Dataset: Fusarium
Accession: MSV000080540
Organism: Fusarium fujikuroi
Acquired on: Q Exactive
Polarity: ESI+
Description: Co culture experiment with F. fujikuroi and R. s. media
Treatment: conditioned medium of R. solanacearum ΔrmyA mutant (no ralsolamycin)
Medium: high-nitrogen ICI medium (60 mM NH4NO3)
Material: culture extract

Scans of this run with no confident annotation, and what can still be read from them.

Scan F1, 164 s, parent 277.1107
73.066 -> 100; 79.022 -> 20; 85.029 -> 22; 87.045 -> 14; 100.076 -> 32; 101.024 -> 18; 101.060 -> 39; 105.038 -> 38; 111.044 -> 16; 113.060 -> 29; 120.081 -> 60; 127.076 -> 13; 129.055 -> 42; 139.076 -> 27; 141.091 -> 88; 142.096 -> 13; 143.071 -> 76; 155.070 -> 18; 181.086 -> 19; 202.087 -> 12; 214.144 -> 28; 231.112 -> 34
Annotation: Small ions: 120.081 C8H10N+, 101.060 C5H9O2+, 101.024 C4H5O3+, 87.045 C4H7O2+, 85.029 C4H5O2+, 73.066 C4H9O+. Commonly read as 120.081 (phenylalanine immonium), though other structures fit.

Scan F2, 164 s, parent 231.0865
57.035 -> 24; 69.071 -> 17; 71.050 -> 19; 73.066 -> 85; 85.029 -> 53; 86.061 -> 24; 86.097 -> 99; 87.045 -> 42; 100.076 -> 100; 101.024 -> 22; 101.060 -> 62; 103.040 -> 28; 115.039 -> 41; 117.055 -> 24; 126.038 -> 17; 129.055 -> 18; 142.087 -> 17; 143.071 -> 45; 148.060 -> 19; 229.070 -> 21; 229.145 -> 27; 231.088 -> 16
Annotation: Losses from the precursor: C6H10O4 to 85.029. Small ions: 117.055 C5H9O3+, 115.039 C5H7O3+, 103.040 C4H7O3+, 101.060 C5H9O2+, 101.024 C4H5O3+, 100.076 C5H10NO+, 87.045 C4H7O2+, 86.061 C4H8NO+, 85.029 C4H5O2+, 73.066 C4H9O+, 71.050 C4H7O+, 69.071 C5H9+, 57.035 C3H5O+.

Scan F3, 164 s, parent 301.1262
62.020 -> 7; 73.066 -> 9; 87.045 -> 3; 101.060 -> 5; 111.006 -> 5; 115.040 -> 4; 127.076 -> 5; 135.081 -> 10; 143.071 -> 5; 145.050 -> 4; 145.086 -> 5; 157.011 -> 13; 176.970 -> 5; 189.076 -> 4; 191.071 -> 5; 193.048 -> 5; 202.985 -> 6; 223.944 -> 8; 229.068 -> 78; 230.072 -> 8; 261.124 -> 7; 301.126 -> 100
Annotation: Ion C12H22NaO7+, likely [M+Na]+ of C12H22O7; structure open. This ion alone may not settle the call. Estimated probability 0.78.
Peak assignments: 301.126 precursor; 229.068 C8H14NaO6+ loss of C4H8O; 191.071 C11H11O3+ loss of CH11NaO4; 189.076 C8H13O5+ loss of C4H9NaO2; 157.011 C4H6NaO5+ loss of C8H16O2; 145.086 C7H13O3+ loss of C5H9NaO4; 145.050 C6H9O4+ loss of C6H13NaO3; 135.081 C9H11O+ loss of C3H11NaO6; 127.076 C7H11O2+ loss of C5H11NaO5; 115.040 C5H7O3+ loss of C7H15NaO4; 111.006 C3H4NaO3+ loss of C9H18O4; 101.060 C5H9O2+; 87.045 C4H7O2+; 73.066 C4H9O+
